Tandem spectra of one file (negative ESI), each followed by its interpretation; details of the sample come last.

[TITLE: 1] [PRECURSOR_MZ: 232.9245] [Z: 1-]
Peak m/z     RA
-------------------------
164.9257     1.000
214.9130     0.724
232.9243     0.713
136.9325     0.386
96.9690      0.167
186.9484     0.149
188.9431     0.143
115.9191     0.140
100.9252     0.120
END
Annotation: Reads as inorganic or metal-containing ion. The spectrum may be mixed. Eluted at 59 s. Energy setting: 40.

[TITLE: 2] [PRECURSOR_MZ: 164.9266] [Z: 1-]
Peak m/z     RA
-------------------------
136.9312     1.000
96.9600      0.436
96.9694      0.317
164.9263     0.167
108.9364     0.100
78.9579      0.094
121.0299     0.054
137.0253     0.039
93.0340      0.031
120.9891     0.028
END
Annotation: Reads as inorganic or metal-containing ion. The spectrum may be mixed. Eluted at 59 s. Energy setting: 40.

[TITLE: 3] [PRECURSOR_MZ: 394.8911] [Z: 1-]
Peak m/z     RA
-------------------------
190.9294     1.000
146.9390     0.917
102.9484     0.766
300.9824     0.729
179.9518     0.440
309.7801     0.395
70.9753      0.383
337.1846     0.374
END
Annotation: Reads as inorganic or metal-containing ion. Eluted at 59 s. Energy setting: 40.

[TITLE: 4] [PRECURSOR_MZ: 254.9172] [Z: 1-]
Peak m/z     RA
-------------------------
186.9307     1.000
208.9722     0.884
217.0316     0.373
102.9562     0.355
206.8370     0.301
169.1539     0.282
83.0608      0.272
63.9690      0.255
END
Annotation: Reads as inorganic or metal-containing ion. The spectrum may be mixed. Eluted at 59 s. Energy setting: 40.

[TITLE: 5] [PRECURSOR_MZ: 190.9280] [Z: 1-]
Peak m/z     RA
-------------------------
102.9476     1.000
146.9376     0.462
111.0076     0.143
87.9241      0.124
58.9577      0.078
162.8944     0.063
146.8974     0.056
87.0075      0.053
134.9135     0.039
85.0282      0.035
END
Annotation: Reads as inorganic or metal-containing ion. Eluted at 59 s. Energy setting: 40.

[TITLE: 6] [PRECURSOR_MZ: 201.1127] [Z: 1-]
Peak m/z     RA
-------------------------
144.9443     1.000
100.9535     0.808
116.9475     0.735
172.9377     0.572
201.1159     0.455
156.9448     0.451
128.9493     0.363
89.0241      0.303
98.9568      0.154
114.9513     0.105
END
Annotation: Reads as inorganic or metal-containing ion. The spectrum may be mixed. Eluted at 59 s. Energy setting: 40.

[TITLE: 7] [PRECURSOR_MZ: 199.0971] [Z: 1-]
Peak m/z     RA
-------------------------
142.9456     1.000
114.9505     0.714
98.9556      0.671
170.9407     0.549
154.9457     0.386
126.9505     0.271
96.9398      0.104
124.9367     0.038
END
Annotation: Tentative composition C10H15O4-. Some main peaks are unassigned, so the spectrum may be mixed. The spectrum may be mixed. Eluted at 60 s. Energy setting: 40.

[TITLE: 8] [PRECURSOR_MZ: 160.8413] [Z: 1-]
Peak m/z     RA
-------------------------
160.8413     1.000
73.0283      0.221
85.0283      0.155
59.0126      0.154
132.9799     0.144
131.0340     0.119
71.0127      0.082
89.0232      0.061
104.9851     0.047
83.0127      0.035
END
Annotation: Formula: undetermined. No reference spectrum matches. The spectrum may be mixed. Eluted at 60 s. Energy setting: 40.

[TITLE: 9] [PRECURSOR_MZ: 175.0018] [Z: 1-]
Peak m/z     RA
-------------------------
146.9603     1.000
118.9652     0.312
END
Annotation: Reads as inorganic or metal-containing ion. The spectrum may be mixed. Eluted at 60 s. Energy setting: 40.

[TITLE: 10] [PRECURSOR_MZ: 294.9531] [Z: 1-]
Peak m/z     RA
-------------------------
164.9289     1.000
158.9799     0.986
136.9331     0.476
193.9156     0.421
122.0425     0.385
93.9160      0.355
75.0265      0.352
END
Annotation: Reads as inorganic or metal-containing ion. Eluted at 61 s. Energy setting: 40.

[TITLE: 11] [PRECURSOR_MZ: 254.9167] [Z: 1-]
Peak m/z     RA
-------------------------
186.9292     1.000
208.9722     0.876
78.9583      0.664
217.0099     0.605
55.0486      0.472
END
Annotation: Reads as inorganic or metal-containing ion. The spectrum may be mixed. Eluted at 61 s. Energy setting: 40.

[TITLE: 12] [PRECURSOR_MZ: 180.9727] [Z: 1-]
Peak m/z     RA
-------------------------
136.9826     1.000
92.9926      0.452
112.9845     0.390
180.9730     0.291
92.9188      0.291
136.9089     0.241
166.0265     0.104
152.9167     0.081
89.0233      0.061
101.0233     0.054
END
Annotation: Reads as inorganic or metal-containing ion. Eluted at 64 s. Energy setting: 40.

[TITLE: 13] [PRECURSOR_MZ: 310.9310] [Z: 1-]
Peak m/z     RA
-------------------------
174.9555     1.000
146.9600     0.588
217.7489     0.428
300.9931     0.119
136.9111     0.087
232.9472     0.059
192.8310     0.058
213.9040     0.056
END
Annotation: Reads as inorganic or metal-containing ion. Eluted at 64 s. Energy setting: 40.

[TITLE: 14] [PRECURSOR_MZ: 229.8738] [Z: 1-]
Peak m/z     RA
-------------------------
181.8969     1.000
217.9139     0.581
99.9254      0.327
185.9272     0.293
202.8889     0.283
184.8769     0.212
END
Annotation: Reads as inorganic or metal-containing ion. The spectrum may be mixed. Eluted at 64 s. Energy setting: 40.

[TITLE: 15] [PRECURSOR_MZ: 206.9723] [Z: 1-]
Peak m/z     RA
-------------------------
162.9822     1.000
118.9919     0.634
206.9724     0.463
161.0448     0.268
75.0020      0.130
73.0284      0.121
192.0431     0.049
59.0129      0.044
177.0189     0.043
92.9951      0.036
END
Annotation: Losses from the precursor: CO2 to 162.9822. Formula: undetermined. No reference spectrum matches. The spectrum may be mixed. Eluted at 64 s. Energy setting: 40.

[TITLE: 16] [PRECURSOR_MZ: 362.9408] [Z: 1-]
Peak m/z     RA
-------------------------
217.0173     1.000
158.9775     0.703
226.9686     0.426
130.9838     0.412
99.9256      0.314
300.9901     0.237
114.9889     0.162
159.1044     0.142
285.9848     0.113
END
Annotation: Reads as inorganic or metal-containing ion. A better scan would help confirm this. The spectrum may be mixed. Eluted at 64 s. Energy setting: 40.

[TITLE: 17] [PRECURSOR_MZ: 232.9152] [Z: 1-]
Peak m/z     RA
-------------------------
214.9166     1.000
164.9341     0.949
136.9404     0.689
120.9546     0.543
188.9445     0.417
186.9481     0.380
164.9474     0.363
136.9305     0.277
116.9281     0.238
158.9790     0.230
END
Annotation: Reads as inorganic or metal-containing ion. The spectrum may be mixed. Eluted at 65 s. Energy setting: 40.

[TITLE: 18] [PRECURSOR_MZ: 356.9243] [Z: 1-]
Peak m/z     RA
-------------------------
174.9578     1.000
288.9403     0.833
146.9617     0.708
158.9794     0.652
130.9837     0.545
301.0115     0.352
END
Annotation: Reads as inorganic or metal-containing ion. Eluted at 65 s. Energy setting: 40.

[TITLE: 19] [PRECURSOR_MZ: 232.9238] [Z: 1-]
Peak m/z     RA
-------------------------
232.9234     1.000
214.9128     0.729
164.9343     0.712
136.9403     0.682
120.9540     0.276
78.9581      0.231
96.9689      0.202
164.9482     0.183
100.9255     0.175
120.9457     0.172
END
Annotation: Reads as inorganic or metal-containing ion. The spectrum may be mixed. Eluted at 65 s. Energy setting: 40.

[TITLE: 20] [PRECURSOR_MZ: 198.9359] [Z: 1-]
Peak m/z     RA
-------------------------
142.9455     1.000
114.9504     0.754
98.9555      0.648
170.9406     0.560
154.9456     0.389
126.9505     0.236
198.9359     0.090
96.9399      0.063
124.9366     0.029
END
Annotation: Reads as inorganic or metal-containing ion. Eluted at 65 s. Energy setting: 40.

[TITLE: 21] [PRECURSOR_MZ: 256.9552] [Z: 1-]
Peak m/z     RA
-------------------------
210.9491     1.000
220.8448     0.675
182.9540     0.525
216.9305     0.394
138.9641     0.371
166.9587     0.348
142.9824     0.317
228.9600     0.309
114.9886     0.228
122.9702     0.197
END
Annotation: Reads as inorganic or metal-containing ion. Eluted at 65 s. Energy setting: 40.

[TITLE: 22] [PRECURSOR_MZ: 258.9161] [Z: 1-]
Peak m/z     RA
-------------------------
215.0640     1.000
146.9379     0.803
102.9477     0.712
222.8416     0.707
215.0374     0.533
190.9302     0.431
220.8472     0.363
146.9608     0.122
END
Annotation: Reads as inorganic or metal-containing ion. Eluted at 65 s. Energy setting: 40.

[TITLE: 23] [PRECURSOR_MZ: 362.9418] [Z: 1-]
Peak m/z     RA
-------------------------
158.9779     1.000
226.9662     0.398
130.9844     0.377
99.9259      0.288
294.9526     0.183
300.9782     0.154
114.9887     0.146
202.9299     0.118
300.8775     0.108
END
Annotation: Reads as inorganic or metal-containing ion. Eluted at 65 s. Energy setting: 40.

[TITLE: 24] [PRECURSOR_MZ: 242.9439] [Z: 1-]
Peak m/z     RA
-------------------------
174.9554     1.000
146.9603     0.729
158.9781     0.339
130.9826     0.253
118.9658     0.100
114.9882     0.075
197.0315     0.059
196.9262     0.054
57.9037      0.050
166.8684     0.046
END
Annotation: Reads as inorganic or metal-containing ion. Eluted at 66 s. Energy setting: 40.

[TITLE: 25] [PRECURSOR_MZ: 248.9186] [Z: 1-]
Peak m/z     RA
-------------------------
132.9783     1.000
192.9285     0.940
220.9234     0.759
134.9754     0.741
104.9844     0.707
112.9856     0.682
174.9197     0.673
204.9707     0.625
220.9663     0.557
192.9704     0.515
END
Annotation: Reads as inorganic or metal-containing ion. Eluted at 66 s. Energy setting: 40.

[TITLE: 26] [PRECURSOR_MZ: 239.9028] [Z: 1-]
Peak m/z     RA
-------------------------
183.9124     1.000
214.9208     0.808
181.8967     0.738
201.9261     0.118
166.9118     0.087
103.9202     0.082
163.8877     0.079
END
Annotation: Reads as inorganic or metal-containing ion. Eluted at 66 s. Energy setting: 40.

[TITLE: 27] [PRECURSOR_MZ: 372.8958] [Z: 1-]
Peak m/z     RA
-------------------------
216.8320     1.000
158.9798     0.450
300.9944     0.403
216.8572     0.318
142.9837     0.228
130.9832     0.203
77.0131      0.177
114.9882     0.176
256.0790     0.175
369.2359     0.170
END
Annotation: Reads as inorganic or metal-containing ion. A better scan would help confirm this. Eluted at 66 s. Energy setting: 40.

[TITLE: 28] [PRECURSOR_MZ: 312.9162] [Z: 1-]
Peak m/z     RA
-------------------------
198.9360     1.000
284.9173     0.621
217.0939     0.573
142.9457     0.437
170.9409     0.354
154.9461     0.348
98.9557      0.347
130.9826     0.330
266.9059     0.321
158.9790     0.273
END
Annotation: Reads as inorganic or metal-containing ion. Eluted at 66 s. Energy setting: 40.

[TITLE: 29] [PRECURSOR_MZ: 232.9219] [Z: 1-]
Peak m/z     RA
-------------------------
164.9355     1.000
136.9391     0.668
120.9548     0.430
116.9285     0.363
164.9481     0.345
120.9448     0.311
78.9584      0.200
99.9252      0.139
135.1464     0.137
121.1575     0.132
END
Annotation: Reads as inorganic or metal-containing ion. The spectrum may be mixed. Eluted at 66 s. Energy setting: 40.

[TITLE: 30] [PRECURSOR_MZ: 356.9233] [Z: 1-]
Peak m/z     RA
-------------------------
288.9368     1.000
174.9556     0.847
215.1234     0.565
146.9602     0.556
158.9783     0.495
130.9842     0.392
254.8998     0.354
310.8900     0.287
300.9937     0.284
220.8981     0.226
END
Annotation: Reads as inorganic or metal-containing ion. Eluted at 67 s. Energy setting: 40.

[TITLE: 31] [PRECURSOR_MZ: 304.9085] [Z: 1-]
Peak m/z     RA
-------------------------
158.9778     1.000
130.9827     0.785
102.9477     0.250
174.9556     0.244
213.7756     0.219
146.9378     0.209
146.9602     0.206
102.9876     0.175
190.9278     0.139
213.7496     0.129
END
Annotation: Reads as inorganic or metal-containing ion. Eluted at 67 s. Energy setting: 40.

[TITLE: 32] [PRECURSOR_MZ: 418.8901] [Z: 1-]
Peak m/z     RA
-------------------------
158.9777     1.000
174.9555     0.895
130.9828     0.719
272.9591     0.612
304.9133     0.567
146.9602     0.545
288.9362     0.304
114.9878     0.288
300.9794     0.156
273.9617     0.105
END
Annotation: Reads as inorganic or metal-containing ion. Eluted at 69 s. Energy setting: 40.

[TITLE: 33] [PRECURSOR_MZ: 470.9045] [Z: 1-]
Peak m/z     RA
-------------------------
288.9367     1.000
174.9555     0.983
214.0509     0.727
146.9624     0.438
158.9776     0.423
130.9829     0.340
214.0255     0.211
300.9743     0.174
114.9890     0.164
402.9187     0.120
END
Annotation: Reads as inorganic or metal-containing ion. Eluted at 69 s. Energy setting: 40.

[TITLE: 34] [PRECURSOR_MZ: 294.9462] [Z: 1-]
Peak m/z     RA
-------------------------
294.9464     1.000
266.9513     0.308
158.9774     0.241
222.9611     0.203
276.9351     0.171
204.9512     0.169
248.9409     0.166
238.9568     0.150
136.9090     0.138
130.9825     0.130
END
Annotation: Reads as inorganic or metal-containing ion. Eluted at 69 s. Energy setting: 40.

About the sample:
Organism or sample type: Triticum aestivum
Instrument: Thermo Q Exactive HF-X Orbitrap
Study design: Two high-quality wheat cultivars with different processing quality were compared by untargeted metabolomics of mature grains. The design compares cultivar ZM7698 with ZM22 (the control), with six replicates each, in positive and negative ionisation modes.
Sample metadata: method: negative polarity, C18; extract: 80% methanol; material: grain; strain: Zhoumai 22; sample source: wheat grains
Project: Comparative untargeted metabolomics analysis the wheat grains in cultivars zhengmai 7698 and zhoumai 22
